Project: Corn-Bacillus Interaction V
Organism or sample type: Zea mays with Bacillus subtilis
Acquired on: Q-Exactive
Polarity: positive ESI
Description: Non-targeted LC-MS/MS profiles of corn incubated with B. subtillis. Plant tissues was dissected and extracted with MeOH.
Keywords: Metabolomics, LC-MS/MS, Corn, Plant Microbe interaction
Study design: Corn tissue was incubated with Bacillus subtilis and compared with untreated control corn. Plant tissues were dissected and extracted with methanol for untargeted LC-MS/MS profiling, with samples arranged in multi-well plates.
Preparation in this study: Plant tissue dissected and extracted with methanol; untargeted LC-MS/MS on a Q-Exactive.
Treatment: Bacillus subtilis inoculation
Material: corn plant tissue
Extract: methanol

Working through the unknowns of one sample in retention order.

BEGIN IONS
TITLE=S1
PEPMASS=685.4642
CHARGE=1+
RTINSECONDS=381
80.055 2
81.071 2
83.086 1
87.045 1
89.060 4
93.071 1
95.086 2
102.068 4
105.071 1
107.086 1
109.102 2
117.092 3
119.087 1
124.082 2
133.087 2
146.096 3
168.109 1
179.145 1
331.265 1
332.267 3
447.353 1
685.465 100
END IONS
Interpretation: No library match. Formula: undetermined. Small ions: 107.086 C8H11+, 105.071 C8H9+, 95.086 C7H11+, 93.071 C7H9+, 89.060 C4H9O2+, 87.045 C4H7O2+, 83.086 C6H11+, 81.071 C6H9+. Possible markers: 89.060 (polyethylene glycol unit).

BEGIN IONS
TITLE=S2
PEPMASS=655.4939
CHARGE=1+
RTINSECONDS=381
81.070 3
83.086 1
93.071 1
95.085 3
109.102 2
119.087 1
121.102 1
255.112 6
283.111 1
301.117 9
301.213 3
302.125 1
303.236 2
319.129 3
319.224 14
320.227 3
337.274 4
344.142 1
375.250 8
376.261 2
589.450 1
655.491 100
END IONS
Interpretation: Likely formula C39H68O6 ([M+Na]+, ion C39H68NaO6+). A better scan would help confirm this.
Fragment ions: 81.070 = C6H9+ | 83.086 = C6H11+ | 93.071 = C7H9+ | 95.085 = C7H11+ | 301.213 = C18H30NaO2+ | 319.224 = C18H32NaO3+ | 337.274 = C21H37O3+ | 375.250 = C21H36NaO4+ | 376.261 = C23H36O4+• | 589.450 = C36H61O6+ (C3H7Na lost) | 655.491 = precursor

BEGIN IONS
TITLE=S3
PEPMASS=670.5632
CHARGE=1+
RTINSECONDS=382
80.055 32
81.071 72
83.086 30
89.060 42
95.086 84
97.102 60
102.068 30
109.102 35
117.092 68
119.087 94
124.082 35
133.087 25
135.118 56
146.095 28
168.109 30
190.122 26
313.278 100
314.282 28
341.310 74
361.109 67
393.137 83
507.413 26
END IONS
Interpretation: Ion formula probably C39H76NO7+. A better scan would help confirm this.

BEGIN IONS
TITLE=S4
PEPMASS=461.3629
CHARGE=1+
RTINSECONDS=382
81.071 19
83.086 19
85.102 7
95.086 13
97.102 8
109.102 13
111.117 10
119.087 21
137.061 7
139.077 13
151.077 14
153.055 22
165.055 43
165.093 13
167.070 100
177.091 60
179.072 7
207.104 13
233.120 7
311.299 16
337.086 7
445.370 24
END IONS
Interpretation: Ion formula probably C29H49O4+.
Structure candidates for C29H48O4 [M+H]+, most likely first: 18% COC1=C(OC)C(=O)C(CC=C(C)CCCC(C)CCCC(C)CCCC(C)C)=C(C)C1=O | 82% other
Fragment ions: 81.071 = C6H9+ | 83.086 = C6H11+ | 85.102 = C6H13+ | 95.086 = C7H11+ | 97.102 = C7H13+ | 111.117 = C8H15+ | 137.061 = C8H9O2+ | 153.055 = C8H9O3+ | 165.055 = C9H9O3+ | 167.070 = C9H11O3+ | 177.091 = C11H13O2+

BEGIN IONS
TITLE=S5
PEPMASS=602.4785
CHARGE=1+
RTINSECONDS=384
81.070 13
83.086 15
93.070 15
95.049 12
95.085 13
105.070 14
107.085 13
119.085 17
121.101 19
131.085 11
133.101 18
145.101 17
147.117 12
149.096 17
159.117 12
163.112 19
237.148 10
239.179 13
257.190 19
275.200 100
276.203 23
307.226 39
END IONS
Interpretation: Ion formula probably C37H64NO5+.
Fragment ions: 81.070 = C6H9+ | 83.086 = C6H11+ | 93.070 = C7H9+ | 95.049 = C6H7O+ | 95.085 = C7H11+ | 105.070 = C8H9+ | 107.085 = C8H11+ | 119.085 = C9H11+ | 131.085 = C10H11+ | 145.101 = C11H13+ | 147.117 = C11H15+ | 149.096 = C10H13O+ | 159.117 = C12H15+ | 163.112 = C11H15O+ | 237.148 = C14H21O3+ | 239.179 = C18H23+ | 257.190 = C18H25O+ | 275.200 = C18H27O2+ | 307.226 = C19H31O3+

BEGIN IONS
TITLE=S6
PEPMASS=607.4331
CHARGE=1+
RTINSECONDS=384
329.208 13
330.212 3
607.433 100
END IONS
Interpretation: Ion formula probably C37H60NaO5+.
Fragment ions: 329.208 = C19H30NaO3+ | 607.433 = precursor

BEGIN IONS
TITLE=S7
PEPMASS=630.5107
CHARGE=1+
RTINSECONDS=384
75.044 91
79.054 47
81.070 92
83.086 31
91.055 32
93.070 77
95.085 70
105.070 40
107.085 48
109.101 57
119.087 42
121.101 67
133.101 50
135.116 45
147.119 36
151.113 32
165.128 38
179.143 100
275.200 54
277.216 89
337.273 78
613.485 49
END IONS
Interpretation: Ion formula probably C39H68NO5+. This ion alone may not settle the call.
Fragment ions: 75.044 = C3H7O2+ | 79.054 = C6H7+ | 81.070 = C6H9+ | 83.086 = C6H11+ | 91.055 = C7H7+ | 93.070 = C7H9+ | 95.085 = C7H11+ | 105.070 = C8H9+ | 107.085 = C8H11+ | 109.101 = C8H13+ | 135.116 = C10H15+ | 165.128 = C11H17O+ | 179.143 = C12H19O+ | 275.200 = C18H27O2+ | 277.216 = C18H29O2+ | 337.273 = C21H37O3+ | 613.485 = C39H65O5+ (NH3 lost)

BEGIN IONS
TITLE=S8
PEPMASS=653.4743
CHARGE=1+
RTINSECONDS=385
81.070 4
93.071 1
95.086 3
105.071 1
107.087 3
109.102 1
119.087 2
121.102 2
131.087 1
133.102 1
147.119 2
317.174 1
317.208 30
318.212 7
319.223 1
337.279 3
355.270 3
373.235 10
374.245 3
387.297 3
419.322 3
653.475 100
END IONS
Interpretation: Likely formula C39H66O6 ([M+Na]+, ion C39H66NaO6+).
Fragment ions: 81.070 = C6H9+ | 95.086 = C7H11+ | 109.102 = C8H13+ | 317.208 = C18H30NaO3+ | 373.235 = C21H34NaO4+ | 653.475 = precursor

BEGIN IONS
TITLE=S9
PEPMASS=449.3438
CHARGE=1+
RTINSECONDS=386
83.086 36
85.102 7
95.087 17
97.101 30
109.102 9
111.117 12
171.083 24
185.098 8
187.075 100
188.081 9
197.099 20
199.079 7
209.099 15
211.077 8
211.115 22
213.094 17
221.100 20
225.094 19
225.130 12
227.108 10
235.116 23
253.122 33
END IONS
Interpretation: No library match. Formula: undetermined. Small ions: 111.117 C8H15+, 109.102 C8H13+, 97.101 C7H13+, 95.087 C7H11+, 85.102 C6H13+, 83.086 C6H11+.

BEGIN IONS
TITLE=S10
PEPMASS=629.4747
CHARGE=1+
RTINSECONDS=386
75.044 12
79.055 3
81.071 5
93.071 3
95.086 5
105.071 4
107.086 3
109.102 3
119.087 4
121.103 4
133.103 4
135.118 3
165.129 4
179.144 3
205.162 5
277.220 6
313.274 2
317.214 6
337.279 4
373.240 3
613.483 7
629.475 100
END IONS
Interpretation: The ion is C37H66NaO6+. A better scan would help confirm this.

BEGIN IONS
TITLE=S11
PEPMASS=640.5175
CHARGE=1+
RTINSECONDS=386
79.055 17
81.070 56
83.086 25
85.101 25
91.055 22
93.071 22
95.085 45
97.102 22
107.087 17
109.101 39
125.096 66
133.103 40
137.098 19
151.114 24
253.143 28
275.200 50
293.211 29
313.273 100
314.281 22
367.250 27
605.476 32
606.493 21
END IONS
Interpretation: Ion formula probably C37H70NO7+.
Fragment ions: 79.055 = C6H7+ | 81.070 = C6H9+ | 83.086 = C6H11+ | 85.101 = C6H13+ | 91.055 = C7H7+ | 93.071 = C7H9+ | 95.085 = C7H11+ | 97.102 = C7H13+ | 109.101 = C8H13+ | 125.096 = C8H13O+ | 253.143 = C14H21O4+ | 275.200 = C18H27O2+ | 293.211 = C18H29O3+ | 313.273 = C19H37O3+ | 367.250 = C21H35O5+ | 605.476 = C37H65O6+ (H2O + NH3 lost)

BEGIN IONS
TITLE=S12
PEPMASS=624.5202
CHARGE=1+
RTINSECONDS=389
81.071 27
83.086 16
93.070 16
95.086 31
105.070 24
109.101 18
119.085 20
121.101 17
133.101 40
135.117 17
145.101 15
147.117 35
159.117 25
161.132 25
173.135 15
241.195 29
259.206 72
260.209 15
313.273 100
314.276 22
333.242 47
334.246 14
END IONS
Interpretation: Ion formula probably C37H70NO6+.
Fragment ions: 81.071 = C6H9+ | 83.086 = C6H11+ | 93.070 = C7H9+ | 95.086 = C7H11+ | 105.070 = C8H9+ | 109.101 = C8H13+ | 119.085 = C9H11+ | 135.117 = C10H15+ | 145.101 = C11H13+ | 147.117 = C11H15+ | 159.117 = C12H15+ | 161.132 = C12H17+ | 241.195 = C18H25+ | 259.206 = C18H27O+ | 313.273 = C19H37O3+ | 333.242 = C21H33O3+

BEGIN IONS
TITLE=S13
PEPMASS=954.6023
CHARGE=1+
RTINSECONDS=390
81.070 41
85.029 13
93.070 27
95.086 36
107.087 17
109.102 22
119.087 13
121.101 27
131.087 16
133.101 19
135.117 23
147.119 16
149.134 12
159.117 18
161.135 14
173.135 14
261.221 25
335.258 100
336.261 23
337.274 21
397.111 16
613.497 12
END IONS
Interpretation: Ion formula probably C49H90NNaO13P+. This ion alone may not settle the call.
Fragment ions: 81.070 = C6H9+ | 85.029 = C4H5O2+ | 93.070 = C7H9+ | 95.086 = C7H11+ | 107.087 = C8H11+ | 135.117 = C10H15+ | 159.117 = C12H15+ | 261.221 = C18H29O+ | 337.274 = C21H37O3+

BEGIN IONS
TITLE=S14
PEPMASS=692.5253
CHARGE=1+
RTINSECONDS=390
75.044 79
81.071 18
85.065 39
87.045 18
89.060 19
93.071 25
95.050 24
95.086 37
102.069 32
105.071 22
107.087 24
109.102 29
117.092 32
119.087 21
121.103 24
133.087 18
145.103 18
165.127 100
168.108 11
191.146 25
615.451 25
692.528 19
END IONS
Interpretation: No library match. Formula: undetermined. Small ions: 105.071 C8H9+, 95.086 C7H11+, 95.050 C6H7O+, 93.071 C7H9+, 89.060 C4H9O2+, 87.045 C4H7O2+, 81.071 C6H9+, 75.044 C3H7O2+. Possible markers: 89.060 (polyethylene glycol unit).

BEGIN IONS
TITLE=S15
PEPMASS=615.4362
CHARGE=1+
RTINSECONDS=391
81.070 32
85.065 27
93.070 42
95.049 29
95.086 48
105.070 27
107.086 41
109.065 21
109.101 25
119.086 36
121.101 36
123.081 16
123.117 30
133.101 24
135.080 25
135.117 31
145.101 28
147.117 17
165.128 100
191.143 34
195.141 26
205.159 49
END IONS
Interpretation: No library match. Formula candidates: C36H59N2O6+, score 0.17. Small ions: 147.117 C11H15+, 145.101 C11H13+, 135.117 C10H15+, 123.117 C9H15+, 119.086 C9H11+, 109.101 C8H13+, 107.086 C8H11+, 105.070 C8H9+, 95.086 C7H11+, 93.070 C7H9+, 81.070 C6H9+.

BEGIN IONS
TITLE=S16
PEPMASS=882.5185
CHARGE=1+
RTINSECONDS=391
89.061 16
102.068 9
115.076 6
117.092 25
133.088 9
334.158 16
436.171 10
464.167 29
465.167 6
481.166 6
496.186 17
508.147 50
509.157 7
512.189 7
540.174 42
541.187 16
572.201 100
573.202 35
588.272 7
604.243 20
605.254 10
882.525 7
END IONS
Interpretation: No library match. Formula: undetermined. Small ions: 115.076 C6H11O2+, 89.061 C4H9O2+. Possible markers: 89.061 (polyethylene glycol unit).

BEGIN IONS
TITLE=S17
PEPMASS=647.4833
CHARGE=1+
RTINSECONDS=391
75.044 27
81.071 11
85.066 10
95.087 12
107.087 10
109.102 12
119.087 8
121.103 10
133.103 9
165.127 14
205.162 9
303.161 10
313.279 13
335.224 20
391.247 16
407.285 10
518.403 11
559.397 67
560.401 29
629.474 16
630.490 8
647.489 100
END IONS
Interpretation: Ion formula probably C37H68NaO7+. A better scan would help confirm this.
Fragment ions: 75.044 = C3H7O2+ | 81.071 = C6H9+ | 85.066 = C5H9O+ | 95.087 = C7H11+ | 165.127 = C11H17O+ | 391.247 = C21H36NaO5+ | 559.397 = C32H56NaO6+ (C5H12O lost) | 629.474 = C37H66NaO6+ (H2O lost) | 647.489 = precursor

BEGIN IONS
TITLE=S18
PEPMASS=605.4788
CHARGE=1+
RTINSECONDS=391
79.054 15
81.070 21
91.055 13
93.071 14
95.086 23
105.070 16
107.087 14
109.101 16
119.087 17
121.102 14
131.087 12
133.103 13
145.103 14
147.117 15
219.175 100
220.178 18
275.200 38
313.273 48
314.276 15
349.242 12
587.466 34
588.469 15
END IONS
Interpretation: Ion formula probably C37H65O6+.
Fragment ions: 79.054 = C6H7+ | 81.070 = C6H9+ | 91.055 = C7H7+ | 93.071 = C7H9+ | 95.086 = C7H11+ | 105.070 = C8H9+ | 109.101 = C8H13+ | 147.117 = C11H15+ | 219.175 = C15H23O+ | 275.200 = C18H27O2+ | 313.273 = C19H37O3+ | 587.466 = C37H63O5+ (H2O lost)

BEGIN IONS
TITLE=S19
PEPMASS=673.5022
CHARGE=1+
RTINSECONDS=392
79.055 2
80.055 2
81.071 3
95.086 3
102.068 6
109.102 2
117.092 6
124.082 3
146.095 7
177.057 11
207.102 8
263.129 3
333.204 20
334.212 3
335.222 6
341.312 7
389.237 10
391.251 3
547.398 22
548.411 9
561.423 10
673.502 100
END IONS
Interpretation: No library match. Formula: undetermined. Small ions: 117.092 C6H13O2+, 109.102 C8H13+, 95.086 C7H11+, 81.071 C6H9+, 79.055 C6H7+.

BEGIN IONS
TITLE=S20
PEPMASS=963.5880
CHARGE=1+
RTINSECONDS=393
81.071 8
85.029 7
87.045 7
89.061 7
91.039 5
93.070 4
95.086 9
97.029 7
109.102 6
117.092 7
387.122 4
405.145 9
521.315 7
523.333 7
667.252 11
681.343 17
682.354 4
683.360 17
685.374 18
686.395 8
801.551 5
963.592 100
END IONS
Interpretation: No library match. Formula: undetermined. Small ions: 109.102 C8H13+, 97.029 C5H5O2+, 95.086 C7H11+, 93.070 C7H9+, 91.039 C3H7O3+, 87.045 C4H7O2+, 85.029 C4H5O2+, 81.071 C6H9+.

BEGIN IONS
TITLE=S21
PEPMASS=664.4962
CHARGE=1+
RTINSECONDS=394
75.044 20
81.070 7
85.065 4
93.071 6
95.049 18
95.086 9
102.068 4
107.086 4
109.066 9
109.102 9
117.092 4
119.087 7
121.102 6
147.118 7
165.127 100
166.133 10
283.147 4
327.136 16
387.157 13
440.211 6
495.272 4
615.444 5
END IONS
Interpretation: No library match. Formula: undetermined. Small ions: 109.102 C8H13+, 95.086 C7H11+, 93.071 C7H9+, 81.070 C6H9+, 75.044 C3H7O2+.

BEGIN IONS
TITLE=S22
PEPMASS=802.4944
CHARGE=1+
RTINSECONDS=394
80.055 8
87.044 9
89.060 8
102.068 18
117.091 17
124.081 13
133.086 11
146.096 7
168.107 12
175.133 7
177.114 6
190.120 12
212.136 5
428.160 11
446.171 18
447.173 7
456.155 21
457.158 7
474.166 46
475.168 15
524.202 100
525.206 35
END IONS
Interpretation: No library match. Formula: undetermined. Small ions: 146.096 C10H12N+, 89.060 C4H9O2+, 87.044 C4H7O2+.
